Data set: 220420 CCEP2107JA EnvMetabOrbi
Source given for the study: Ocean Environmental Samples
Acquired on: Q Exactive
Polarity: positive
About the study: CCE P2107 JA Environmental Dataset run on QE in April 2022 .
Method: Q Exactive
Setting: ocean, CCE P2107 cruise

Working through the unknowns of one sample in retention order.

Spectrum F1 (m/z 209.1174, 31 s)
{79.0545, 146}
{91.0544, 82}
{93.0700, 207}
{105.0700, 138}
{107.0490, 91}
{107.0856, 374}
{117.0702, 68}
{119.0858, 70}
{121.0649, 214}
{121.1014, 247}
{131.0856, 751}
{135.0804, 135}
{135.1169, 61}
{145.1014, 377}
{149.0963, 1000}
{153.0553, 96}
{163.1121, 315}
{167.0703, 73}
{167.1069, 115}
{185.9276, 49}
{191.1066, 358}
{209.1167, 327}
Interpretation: [M+H-H2O]+ of C12H18O4; a weak lead is 12-hydroxyjasmonic acid, O=C(O)CC1CCC(=O)C1CC=CCCO or something close to it. (p = 0.65).
Candidates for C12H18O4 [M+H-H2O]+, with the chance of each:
12-hydroxyjasmonic acid, O=C(O)CC1CCC(=O)C1CC=CCCO 0.11
4'-hydroxyjasmonic acid, CC(O)C=CCC1C(=O)CCC1CC(=O)O 0.06
something else 0.83
Peak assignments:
79.0545: C6H7+ loss of C6H10O3
91.0544: C7H7+ loss of C5H10O3
93.0700: C7H9+ loss of C5H8O3
105.0700: C8H9+ loss of C4H8O3
107.0490: C7H7O+ loss of C5H10O2
107.0856: C8H11+ loss of C4H6O3
117.0702: C9H9+ loss of C3H8O3
119.0858: C9H11+ loss of C3H6O3
121.0649: C8H9O+ loss of C4H8O2
121.1014: C9H13+ loss of C3H4O3
131.0856: C10H11+ loss of C2H6O3
135.0804: C9H11O+ loss of C3H6O2
135.1169: C10H15+ loss of C2H2O3
149.0963: C10H13O+ loss of C2H4O2
153.0553: C8H9O3+ loss of C4H8
163.1121: C11H15O+ loss of CH2O2
167.0703: C9H11O3+ loss of C3H6
167.1069: C10H15O2+ loss of C2H2O
191.1066: C12H15O2+ loss of H2O
209.1167: precursor

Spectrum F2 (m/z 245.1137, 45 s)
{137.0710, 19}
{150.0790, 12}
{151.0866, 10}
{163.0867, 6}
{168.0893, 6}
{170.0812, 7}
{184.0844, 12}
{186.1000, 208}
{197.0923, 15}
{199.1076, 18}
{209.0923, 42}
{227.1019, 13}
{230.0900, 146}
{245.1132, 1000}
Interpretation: Likely Palythine, COC1=C(NCC(=O)O)CC(O)(CO)CC1=N (C10H16N2O5, [M+H]+). Likely class: Carboxylic acids and derivatives. (p = 0.79).
Candidates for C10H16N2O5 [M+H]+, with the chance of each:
Palythine, COC1=C(NCC(=O)O)CC(O)(CO)CC1=N 0.79
something else 0.21
Peak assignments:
137.0710: C7H9N2O+ loss of C3H8O4
151.0866: C8H11N2O+ loss of C2H6O4
197.0923: C9H13N2O3+ loss of CH4O2
199.1076: C9H15N2O3+ loss of CH2O2
209.0923: C10H13N2O3+ loss of 2 H2O
227.1019: C10H15N2O4+ loss of H2O
230.0900: C9H14N2O5+•
245.1132: precursor

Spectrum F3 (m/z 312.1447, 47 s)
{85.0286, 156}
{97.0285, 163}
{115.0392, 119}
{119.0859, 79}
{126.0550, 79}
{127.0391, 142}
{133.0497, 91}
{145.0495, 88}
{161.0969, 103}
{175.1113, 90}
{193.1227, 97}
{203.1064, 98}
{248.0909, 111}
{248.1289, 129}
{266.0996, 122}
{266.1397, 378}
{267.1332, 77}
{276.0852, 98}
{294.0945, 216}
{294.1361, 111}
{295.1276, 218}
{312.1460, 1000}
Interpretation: [M+H]+ of C15H21NO6; a weak lead is Domoic acid, CC(=CC=CC(C)C(=O)O)C1CNC(C(=O)O)C1CC(=O)O or something close to it. (p = 0.60).
Candidates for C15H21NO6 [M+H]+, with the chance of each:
Domoic acid, CC(=CC=CC(C)C(=O)O)C1CNC(C(=O)O)C1CC(=O)O 0.20
something else 0.80
Peak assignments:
85.0286: C4H5O2+
97.0285: C5H5O2+
115.0392: C5H7O3+ loss of C10H15NO3
119.0859: C9H11+ loss of C6H11NO6
126.0550: C6H8NO2+ loss of C9H14O4
127.0391: C6H7O3+ loss of C9H15NO3
133.0497: C5H9O4+ loss of C10H13NO2
145.0495: C6H9O4+ loss of C9H13NO2
161.0969: C11H13O+ loss of C4H9NO5
175.1113: C12H15O+ loss of C3H7NO5
193.1227: C12H17O2+ loss of C3H5NO4
203.1064: C13H15O2+ loss of C2H7NO4
248.1289: C14H18NO3+ loss of CH2O2 + H2O
266.1397: C14H20NO4+ loss of CH2O2
312.1460: precursor

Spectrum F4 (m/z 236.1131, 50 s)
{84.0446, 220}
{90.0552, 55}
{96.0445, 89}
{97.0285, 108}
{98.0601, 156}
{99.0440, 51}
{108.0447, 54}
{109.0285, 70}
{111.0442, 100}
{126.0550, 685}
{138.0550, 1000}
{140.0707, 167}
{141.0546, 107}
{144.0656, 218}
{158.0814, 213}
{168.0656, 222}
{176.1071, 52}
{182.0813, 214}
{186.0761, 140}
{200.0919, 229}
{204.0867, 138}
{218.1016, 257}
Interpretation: [M+H]+ of C9H17NO6; probably Methyl 2-acetamido-2-deoxy-glucopyranoside, COC1OC(CO)C(O)C(O)C1NC(C)=O or a near isomer. Likely class: Organooxygen compounds. (p = 0.77).
Peak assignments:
84.0446: C4H6NO+ loss of C5H12O5
90.0552: C3H8NO2+ loss of C6H10O4
96.0445: C5H6NO+ loss of C4H12O5
97.0285: C5H5O2+ loss of C4H13NO4
98.0601: C5H8NO+ loss of C4H10O5
99.0440: C5H7O2+ loss of C4H11NO4
108.0447: C6H6NO+ loss of C3H12O5
109.0285: C6H5O2+ loss of C3H13NO4
111.0442: C6H7O2+ loss of C3H11NO4
126.0550: C6H8NO2+ loss of C3H10O4
138.0550: C7H8NO2+ loss of C2H10O4
140.0707: C7H10NO2+ loss of C2H8O4
141.0546: C7H9O3+ loss of C2H9NO3
144.0656: C6H10NO3+ loss of C3H8O3
158.0814: C7H12NO3+ loss of C2H6O3
168.0656: C8H10NO3+ loss of CH8O3
182.0813: C9H12NO3+ loss of 3 H2O
186.0761: C8H12NO4+ loss of CH6O2
200.0919: C9H14NO4+ loss of 2 H2O
204.0867: C8H14NO5+ loss of CH4O
218.1016: C9H16NO5+ loss of H2O

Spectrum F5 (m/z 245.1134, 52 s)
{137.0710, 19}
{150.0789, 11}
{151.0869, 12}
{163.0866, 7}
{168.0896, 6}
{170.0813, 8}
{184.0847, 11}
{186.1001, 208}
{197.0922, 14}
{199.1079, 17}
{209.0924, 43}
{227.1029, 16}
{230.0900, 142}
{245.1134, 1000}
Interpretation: Likely Palythine, COC1=C(NCC(=O)O)CC(O)(CO)CC1=N (C10H16N2O5, [M+H]+). Likely class: Carboxylic acids and derivatives. (p = 0.79).
Candidates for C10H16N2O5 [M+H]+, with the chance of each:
Palythine, COC1=C(NCC(=O)O)CC(O)(CO)CC1=N 0.79
something else 0.21
Peak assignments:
137.0710: C7H9N2O+ loss of C3H8O4
151.0869: C8H11N2O+ loss of C2H6O4
197.0922: C9H13N2O3+ loss of CH4O2
199.1079: C9H15N2O3+ loss of CH2O2
209.0924: C10H13N2O3+ loss of 2 H2O
227.1029: C10H15N2O4+ loss of H2O
230.0900: C9H14N2O5+•
245.1134: precursor

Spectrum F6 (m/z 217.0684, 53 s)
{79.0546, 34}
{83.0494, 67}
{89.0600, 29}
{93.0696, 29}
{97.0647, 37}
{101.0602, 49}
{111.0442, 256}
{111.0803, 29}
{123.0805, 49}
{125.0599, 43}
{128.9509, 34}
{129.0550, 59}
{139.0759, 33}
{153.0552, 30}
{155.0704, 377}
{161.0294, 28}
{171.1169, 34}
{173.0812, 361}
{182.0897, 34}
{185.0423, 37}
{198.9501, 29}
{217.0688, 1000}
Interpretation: C7H14NaO6+; most likely C7H14O6 as [M+Na]+. No structure assigned.

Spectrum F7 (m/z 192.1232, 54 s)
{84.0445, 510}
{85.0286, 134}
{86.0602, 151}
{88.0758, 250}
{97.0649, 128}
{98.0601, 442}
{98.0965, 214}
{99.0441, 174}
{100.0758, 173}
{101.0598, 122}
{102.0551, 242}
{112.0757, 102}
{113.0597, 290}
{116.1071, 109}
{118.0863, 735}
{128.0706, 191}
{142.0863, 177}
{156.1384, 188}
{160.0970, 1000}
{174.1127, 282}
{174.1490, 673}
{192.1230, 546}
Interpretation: C8H18NO4+; most likely C8H17NO4 as [M+H]+. No structure assigned. Likely class: Organooxygen compounds. (p = 0.90).
Peak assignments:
84.0445: C4H6NO+ loss of C4H12O3
85.0286: C4H5O2+ loss of C4H13NO2
86.0602: C4H8NO+ loss of C4H10O3
88.0758: C4H10NO+ loss of C4H8O3
97.0649: C6H9O+ loss of C2H9NO3
98.0601: C5H8NO+ loss of C3H10O3
98.0965: C6H12N+ loss of C2H6O4
99.0441: C5H7O2+ loss of C3H11NO2
100.0758: C5H10NO+ loss of C3H8O3
101.0598: C5H9O2+ loss of C3H9NO2
102.0551: C4H8NO2+ loss of C4H10O2
112.0757: C6H10NO+ loss of C2H8O3
113.0597: C6H9O2+ loss of C2H9NO2
116.1071: C6H14NO+ loss of C2H4O3
118.0863: C5H12NO2+ loss of C3H6O2
128.0706: C6H10NO2+ loss of C2H8O2
142.0863: C7H12NO2+ loss of CH6O2
160.0970: C7H14NO3+ loss of CH4O
174.1127: C8H16NO3+ loss of H2O
192.1230: precursor

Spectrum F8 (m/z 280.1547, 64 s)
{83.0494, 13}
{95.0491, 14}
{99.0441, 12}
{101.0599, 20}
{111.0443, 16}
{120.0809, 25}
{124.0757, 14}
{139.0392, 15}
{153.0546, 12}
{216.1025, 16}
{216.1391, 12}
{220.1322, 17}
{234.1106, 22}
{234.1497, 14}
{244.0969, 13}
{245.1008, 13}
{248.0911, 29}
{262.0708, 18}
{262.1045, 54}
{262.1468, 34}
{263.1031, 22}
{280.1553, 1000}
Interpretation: Best ion formula, uncertain: C15H22NO4+. (p = 0.80).
Peak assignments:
83.0494: C5H7O+ loss of C10H15NO3
95.0491: C6H7O+ loss of C9H15NO3
99.0441: C5H7O2+ loss of C10H15NO2
101.0599: C5H9O2+ loss of C10H13NO2
111.0443: C6H7O2+ loss of C9H15NO2
120.0809: C8H10N+ loss of C7H12O4
124.0757: C7H10NO+ loss of C8H12O3
139.0392: C7H7O3+ loss of C8H15NO
153.0546: C8H9O3+ loss of C7H13NO
216.1025: C13H14NO2+ loss of C2H8O2
216.1391: C14H18NO+ loss of CH2O2 + H2O
234.1497: C14H20NO2+ loss of CH2O2
280.1553: precursor

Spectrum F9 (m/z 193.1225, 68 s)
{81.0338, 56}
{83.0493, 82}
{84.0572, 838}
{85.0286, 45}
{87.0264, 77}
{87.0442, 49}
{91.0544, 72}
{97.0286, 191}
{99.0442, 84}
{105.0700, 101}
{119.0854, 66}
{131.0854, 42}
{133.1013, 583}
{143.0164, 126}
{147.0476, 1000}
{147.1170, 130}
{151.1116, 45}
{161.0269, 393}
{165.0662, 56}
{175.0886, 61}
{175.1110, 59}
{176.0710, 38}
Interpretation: Composition C12H17O2+; not identified further. (p = 1.00).
Peak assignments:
81.0338: C5H5O+ loss of C7H12O
83.0493: C5H7O+ loss of C7H10O
85.0286: C4H5O2+ loss of C8H12
87.0442: C4H7O2+ loss of C8H10
91.0544: C7H7+ loss of C5H10O2
97.0286: C5H5O2+ loss of C7H12
99.0442: C5H7O2+ loss of C7H10
105.0700: C8H9+ loss of C4H8O2
119.0854: C9H11+ loss of C3H6O2
131.0854: C10H11+ loss of C2H6O2
147.1170: C11H15+ loss of CH2O2
151.1116: C10H15O+ loss of C2H2O
175.1110: C12H15O+ loss of H2O

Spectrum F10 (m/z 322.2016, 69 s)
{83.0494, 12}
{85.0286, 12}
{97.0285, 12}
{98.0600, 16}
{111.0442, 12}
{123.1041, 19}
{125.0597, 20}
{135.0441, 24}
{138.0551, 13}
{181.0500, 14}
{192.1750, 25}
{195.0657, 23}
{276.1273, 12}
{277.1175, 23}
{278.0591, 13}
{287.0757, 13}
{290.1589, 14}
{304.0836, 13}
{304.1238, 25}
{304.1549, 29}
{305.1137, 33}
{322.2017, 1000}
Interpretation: Best ion formula, uncertain: C18H28NO4+. (p = 0.59).
Peak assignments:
83.0494: C5H7O+
85.0286: C4H5O2+
97.0285: C5H5O2+
98.0600: C5H8NO+
111.0442: C6H7O2+
125.0597: C7H9O2+ loss of C11H19NO2
135.0441: C8H7O2+ loss of C10H21NO2
138.0551: C7H8NO2+ loss of C11H20O2
181.0500: C9H9O4+ loss of C9H19N
192.1750: C13H22N+ loss of C5H6O4
195.0657: C10H11O4+ loss of C8H17N
322.2017: precursor

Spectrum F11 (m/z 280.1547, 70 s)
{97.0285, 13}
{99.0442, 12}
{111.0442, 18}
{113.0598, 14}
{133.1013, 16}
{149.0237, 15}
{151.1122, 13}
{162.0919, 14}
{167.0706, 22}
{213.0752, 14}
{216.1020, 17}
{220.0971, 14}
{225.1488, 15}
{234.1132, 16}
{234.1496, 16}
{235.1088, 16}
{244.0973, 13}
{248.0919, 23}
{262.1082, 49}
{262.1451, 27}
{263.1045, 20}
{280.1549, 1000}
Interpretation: Best ion formula, uncertain: C15H22NO4+. (p = 0.90).
Peak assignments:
97.0285: C5H5O2+ loss of C10H17NO2
99.0442: C5H7O2+ loss of C10H15NO2
111.0442: C6H7O2+ loss of C9H15NO2
113.0598: C6H9O2+ loss of C9H13NO2
149.0237: C8H5O3+ loss of C7H17NO
151.1122: C10H15O+ loss of C5H7NO3
162.0919: C10H12NO+ loss of C5H10O3
167.0706: C9H11O3+ loss of C6H11NO
216.1020: C13H14NO2+ loss of C2H8O2
220.0971: C12H14NO3+ loss of C3H8O
225.1488: C13H21O3+ loss of C2HNO
234.1132: C13H16NO3+ loss of C2H6O
234.1496: C14H20NO2+ loss of CH2O2
280.1549: precursor

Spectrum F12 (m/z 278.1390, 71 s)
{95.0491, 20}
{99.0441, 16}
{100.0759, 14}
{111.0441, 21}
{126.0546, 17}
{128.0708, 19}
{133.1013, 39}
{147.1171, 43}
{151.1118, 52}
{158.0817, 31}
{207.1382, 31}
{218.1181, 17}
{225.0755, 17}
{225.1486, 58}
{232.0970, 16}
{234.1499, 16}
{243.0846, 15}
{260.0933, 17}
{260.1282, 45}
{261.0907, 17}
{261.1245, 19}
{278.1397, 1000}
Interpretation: Composition C15H20NO4+; not identified further. (p = 1.00).
Peak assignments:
95.0491: C6H7O+ loss of C9H13NO3
99.0441: C5H7O2+ loss of C10H13NO2
100.0759: C5H10NO+ loss of C10H10O3
111.0441: C6H7O2+ loss of C9H13NO2
126.0546: C6H8NO2+ loss of C9H12O2
128.0708: C6H10NO2+ loss of C9H10O2
147.1171: C11H15+ loss of C4H5NO4
151.1118: C10H15O+ loss of C5H5NO3
158.0817: C7H12NO3+ loss of C8H8O
207.1382: C13H19O2+ loss of C2HNO2
218.1181: C13H16NO2+ loss of C2H4O2
232.0970: C13H14NO3+ loss of C2H6O
234.1499: C14H20NO2+ loss of CO2
260.1282: C15H18NO3+ loss of H2O
278.1397: precursor

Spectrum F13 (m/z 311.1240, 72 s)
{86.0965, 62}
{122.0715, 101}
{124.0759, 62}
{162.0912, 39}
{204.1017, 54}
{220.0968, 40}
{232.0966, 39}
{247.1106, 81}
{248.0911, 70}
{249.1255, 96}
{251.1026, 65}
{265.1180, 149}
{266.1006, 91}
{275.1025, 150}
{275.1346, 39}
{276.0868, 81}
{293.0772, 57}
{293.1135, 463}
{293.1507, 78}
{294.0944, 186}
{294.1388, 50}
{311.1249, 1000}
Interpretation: C14H19N2O6+; most likely C14H18N2O6 as [M+H]+. No structure assigned. (p = 0.86).
Peak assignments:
86.0965: C5H12N+
124.0759: C7H10NO+ loss of C7H9NO5
162.0912: C10H12NO+ loss of C4H7NO5
204.1017: C12H14NO2+ loss of C2H5NO4
220.0968: C12H14NO3+ loss of C2H5NO3
232.0966: C13H14NO3+ loss of CH5NO3
248.0911: C13H14NO4+ loss of CH5NO2
251.1026: C12H15N2O4+ loss of C2H4O2
265.1180: C13H17N2O4+ loss of CH2O2
275.1025: C14H15N2O4+ loss of 2 H2O
276.0868: C14H14NO5+ loss of H2O + NH3
293.1135: C14H17N2O5+ loss of H2O
311.1249: precursor

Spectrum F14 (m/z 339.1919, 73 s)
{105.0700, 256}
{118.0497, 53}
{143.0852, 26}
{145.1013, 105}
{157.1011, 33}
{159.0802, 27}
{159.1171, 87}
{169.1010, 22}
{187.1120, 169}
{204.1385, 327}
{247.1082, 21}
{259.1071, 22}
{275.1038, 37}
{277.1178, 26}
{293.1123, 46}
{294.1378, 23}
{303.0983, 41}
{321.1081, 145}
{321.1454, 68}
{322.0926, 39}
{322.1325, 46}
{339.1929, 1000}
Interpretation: Tentative formulas, best first: C17H27N2O5+, score 0.88. If right, neutral C17H26N2O5, [M+H]+. If C17H27N2O5+: main product ions: 277.1178 C14H17N2O4+, 259.1071 C14H15N2O3+, 204.1385 C13H18NO+, 187.1120 C13H15O+, 169.1010 C13H13+, 159.1171 C12H15+, 159.0802 C11H11O+, 157.1011 C12H13+, 143.0852 C11H11+, 118.0497 C4H8NO3+, 105.0700 C8H9+.

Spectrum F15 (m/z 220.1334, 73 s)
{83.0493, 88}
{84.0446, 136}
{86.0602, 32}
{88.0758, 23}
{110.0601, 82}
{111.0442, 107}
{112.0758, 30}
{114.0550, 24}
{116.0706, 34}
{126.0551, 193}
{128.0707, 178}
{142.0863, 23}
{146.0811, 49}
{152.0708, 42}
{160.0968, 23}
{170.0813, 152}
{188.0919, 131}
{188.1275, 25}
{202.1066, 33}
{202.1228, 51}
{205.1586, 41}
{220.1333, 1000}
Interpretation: C13H18NO2+; most likely C13H17NO2 as [M+H]+. No structure assigned. (p = 0.79).
Peak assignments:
83.0493: C5H7O+ loss of C8H11NO
84.0446: C4H6NO+ loss of C9H12O
86.0602: C4H8NO+ loss of C9H10O
88.0758: C4H10NO+ loss of C9H8O
110.0601: C6H8NO+ loss of C7H10O
111.0442: C6H7O2+ loss of C7H11N
112.0758: C6H10NO+ loss of C7H8O
114.0550: C5H8NO2+ loss of C8H10
116.0706: C5H10NO2+ loss of C8H8
126.0551: C6H8NO2+ loss of C7H10
128.0707: C6H10NO2+ loss of C7H8
142.0863: C7H12NO2+ loss of C6H6
152.0708: C8H10NO2+ loss of C5H8
202.1228: C13H16NO+ loss of H2O
220.1333: precursor

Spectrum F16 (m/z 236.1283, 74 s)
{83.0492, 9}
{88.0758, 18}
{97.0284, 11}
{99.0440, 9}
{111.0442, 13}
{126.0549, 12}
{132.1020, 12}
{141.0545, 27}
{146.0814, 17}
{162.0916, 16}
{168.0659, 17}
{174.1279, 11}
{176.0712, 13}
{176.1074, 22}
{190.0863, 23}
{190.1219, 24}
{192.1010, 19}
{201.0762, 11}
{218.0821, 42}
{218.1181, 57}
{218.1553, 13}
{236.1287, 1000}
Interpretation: C13H18NO3+; most likely C13H17NO3 as [M+H]+. No structure assigned. (p = 0.71).
Peak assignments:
83.0492: C5H7O+ loss of C8H11NO2
88.0758: C4H10NO+ loss of C9H8O2
97.0284: C5H5O2+ loss of C8H13NO
99.0440: C5H7O2+ loss of C8H11NO
111.0442: C6H7O2+ loss of C7H11NO
126.0549: C6H8NO2+ loss of C7H10O
132.1020: C6H14NO2+ loss of C7H4O
141.0545: C7H9O3+ loss of C6H9N
146.0814: C6H12NO3+ loss of C7H6
162.0916: C10H12NO+ loss of C3H6O2
168.0659: C8H10NO3+ loss of C5H8
174.1279: C12H16N+ loss of CH2O3
176.0712: C10H10NO2+ loss of C3H8O
176.1074: C11H14NO+ loss of C2H4O2
190.0863: C11H12NO2+ loss of C2H6O
190.1219: C12H16NO+ loss of CH2O2
218.1181: C13H16NO2+ loss of H2O
236.1287: precursor

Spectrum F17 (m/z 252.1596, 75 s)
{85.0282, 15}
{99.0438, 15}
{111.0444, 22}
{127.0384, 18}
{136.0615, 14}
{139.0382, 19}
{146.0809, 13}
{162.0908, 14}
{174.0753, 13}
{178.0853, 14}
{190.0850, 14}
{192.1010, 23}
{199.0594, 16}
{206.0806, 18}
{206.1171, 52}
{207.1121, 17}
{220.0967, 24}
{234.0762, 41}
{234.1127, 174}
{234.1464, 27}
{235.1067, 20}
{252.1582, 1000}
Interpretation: Best ion formula, uncertain: C14H22NO3+.

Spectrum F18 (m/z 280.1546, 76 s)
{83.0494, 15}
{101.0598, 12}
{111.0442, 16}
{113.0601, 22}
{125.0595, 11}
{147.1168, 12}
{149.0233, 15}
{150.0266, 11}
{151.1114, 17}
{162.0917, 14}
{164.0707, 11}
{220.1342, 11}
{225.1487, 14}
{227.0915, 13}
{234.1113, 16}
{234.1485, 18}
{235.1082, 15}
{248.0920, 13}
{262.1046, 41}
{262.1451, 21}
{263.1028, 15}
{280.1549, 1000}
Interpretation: Best ion formula, uncertain: C15H22NO4+. (p = 0.90).
Peak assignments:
83.0494: C5H7O+ loss of C10H15NO3
101.0598: C5H9O2+ loss of C10H13NO2
111.0442: C6H7O2+ loss of C9H15NO2
113.0601: C6H9O2+ loss of C9H13NO2
125.0595: C7H9O2+ loss of C8H13NO2
147.1168: C11H15+ loss of C4H7NO4
149.0233: C8H5O3+ loss of C7H17NO
151.1114: C10H15O+ loss of C5H7NO3
162.0917: C10H12NO+ loss of C5H10O3
164.0707: C9H10NO2+ loss of C6H12O2
220.1342: C13H18NO2+ loss of C2H4O2
225.1487: C13H21O3+ loss of C2HNO
234.1485: C14H20NO2+ loss of CH2O2
280.1549: precursor

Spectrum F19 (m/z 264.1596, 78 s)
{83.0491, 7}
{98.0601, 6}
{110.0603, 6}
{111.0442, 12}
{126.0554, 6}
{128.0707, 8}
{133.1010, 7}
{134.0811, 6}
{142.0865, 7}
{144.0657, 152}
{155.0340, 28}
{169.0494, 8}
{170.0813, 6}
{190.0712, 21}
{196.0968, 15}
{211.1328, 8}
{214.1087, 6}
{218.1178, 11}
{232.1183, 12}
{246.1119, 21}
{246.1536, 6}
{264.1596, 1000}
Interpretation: Best ion formula, uncertain: C15H22NO3+. (p = 0.76).
Peak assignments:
83.0491: C5H7O+ loss of C10H15NO2
111.0442: C6H7O2+ loss of C9H15NO
128.0707: C6H10NO2+ loss of C9H12O
142.0865: C7H12NO2+ loss of C8H10O
144.0657: C6H10NO3+ loss of C9H12
170.0813: C8H12NO3+ loss of C7H10
196.0968: C10H14NO3+ loss of C5H8
211.1328: C12H19O3+ loss of C3H3N
218.1178: C13H16NO2+ loss of C2H6O
264.1596: precursor

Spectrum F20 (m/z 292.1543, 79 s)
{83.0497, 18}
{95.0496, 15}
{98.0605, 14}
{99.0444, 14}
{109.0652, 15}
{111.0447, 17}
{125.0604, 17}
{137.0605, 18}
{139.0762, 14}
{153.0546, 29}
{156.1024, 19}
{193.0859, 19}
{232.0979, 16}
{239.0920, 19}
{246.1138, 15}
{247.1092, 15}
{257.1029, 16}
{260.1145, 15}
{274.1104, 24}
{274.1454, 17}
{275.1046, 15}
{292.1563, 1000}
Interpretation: Best ion formula, uncertain: C16H22NO4+. (p = 0.59).
Peak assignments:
83.0497: C5H7O+
95.0496: C6H7O+ loss of C10H15NO3
98.0605: C5H8NO+ loss of C11H14O3
99.0444: C5H7O2+ loss of C11H15NO2
109.0652: C7H9O+ loss of C9H13NO3
111.0447: C6H7O2+ loss of C10H15NO2
125.0604: C7H9O2+ loss of C9H13NO2
137.0605: C8H9O2+ loss of C8H13NO2
139.0762: C8H11O2+ loss of C8H11NO2
153.0546: C8H9O3+ loss of C8H13NO
156.1024: C8H14NO2+ loss of C8H8O2
193.0859: C11H13O3+ loss of C5H9NO
232.0979: C13H14NO3+ loss of C3H8O
292.1563: precursor

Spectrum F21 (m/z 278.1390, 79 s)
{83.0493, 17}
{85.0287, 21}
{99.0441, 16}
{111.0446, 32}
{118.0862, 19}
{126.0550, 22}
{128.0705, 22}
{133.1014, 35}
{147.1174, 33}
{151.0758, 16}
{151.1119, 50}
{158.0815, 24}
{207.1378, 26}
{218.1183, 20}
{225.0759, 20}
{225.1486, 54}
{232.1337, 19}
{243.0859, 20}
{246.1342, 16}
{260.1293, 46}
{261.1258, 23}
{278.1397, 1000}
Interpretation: Composition C15H20NO4+; not identified further. (p = 1.00).
Peak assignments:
83.0493: C5H7O+ loss of C10H13NO3
85.0287: C4H5O2+ loss of C11H15NO2
99.0441: C5H7O2+ loss of C10H13NO2
111.0446: C6H7O2+ loss of C9H13NO2
118.0862: C5H12NO2+ loss of C10H8O2
126.0550: C6H8NO2+ loss of C9H12O2
128.0705: C6H10NO2+ loss of C9H10O2
147.1174: C11H15+ loss of C4H5NO4
151.0758: C9H11O2+ loss of C6H9NO2
151.1119: C10H15O+ loss of C5H5NO3
158.0815: C7H12NO3+ loss of C8H8O
207.1378: C13H19O2+ loss of C2HNO2
218.1183: C13H16NO2+ loss of C2H4O2
232.1337: C14H18NO2+ loss of CH2O2
260.1293: C15H18NO3+ loss of H2O
278.1397: precursor

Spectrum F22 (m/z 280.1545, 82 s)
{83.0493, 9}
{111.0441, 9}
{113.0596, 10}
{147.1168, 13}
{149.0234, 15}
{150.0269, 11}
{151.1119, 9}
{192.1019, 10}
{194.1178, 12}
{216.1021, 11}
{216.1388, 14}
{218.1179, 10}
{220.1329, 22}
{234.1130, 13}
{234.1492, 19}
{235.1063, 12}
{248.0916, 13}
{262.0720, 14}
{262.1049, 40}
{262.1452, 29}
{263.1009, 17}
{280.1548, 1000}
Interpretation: Best ion formula, uncertain: C15H22NO4+. (p = 0.85).
Peak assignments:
83.0493: C5H7O+ loss of C10H15NO3
111.0441: C6H7O2+ loss of C9H15NO2
113.0596: C6H9O2+ loss of C9H13NO2
147.1168: C11H15+ loss of C4H7NO4
149.0234: C8H5O3+ loss of C7H17NO
151.1119: C10H15O+ loss of C5H7NO3
192.1019: C11H14NO2+ loss of C4H8O2
194.1178: C11H16NO2+ loss of C4H6O2
216.1021: C13H14NO2+ loss of C2H8O2
216.1388: C14H18NO+ loss of CH2O2 + H2O
218.1179: C13H16NO2+ loss of C2H6O2
220.1329: C13H18NO2+ loss of C2H4O2
234.1130: C13H16NO3+ loss of C2H6O
234.1492: C14H20NO2+ loss of CH2O2
280.1548: precursor
